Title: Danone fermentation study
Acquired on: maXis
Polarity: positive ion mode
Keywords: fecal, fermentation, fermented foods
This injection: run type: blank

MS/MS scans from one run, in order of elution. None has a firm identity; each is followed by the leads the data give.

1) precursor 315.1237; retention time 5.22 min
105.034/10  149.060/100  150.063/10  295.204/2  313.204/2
Likely Diethylene glycol dibenzoate, O=C(OCCOCCOC(=O)c1ccccc1)c1ccccc1 (C18H18O5, [M+H]+). This scan alone may not settle the call.
Assigned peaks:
105.034 = C7H5O+ benzoyl
149.060 = C9H9O2+ (piece *CCOC(=O)c1ccccc1)
Chance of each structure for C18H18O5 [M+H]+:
Diethylene glycol dibenzoate, O=C(OCCOCCOC(=O)c1ccccc1)c1ccccc1, p=80%
other, p=20%

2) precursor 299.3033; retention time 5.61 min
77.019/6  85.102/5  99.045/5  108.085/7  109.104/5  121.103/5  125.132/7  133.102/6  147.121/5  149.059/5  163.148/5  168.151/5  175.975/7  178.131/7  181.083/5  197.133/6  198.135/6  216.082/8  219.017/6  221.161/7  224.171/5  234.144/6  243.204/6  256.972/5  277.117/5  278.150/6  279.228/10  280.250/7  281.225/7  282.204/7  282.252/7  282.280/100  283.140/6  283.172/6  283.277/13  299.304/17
Low-mass fragments fit 125.132 C9H17+, 85.102 C6H13+. Formula: undetermined. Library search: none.

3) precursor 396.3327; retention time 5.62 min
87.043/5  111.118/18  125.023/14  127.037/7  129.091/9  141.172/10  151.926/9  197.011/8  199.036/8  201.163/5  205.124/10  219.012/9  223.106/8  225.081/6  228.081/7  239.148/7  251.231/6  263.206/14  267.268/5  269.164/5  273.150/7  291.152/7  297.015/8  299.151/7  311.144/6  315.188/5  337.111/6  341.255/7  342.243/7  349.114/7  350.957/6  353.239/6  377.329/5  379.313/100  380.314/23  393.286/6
Ion formula probably C20H46NO6+. This scan alone may not settle the call. Some main peaks are unassigned, so the spectrum may be mixed.
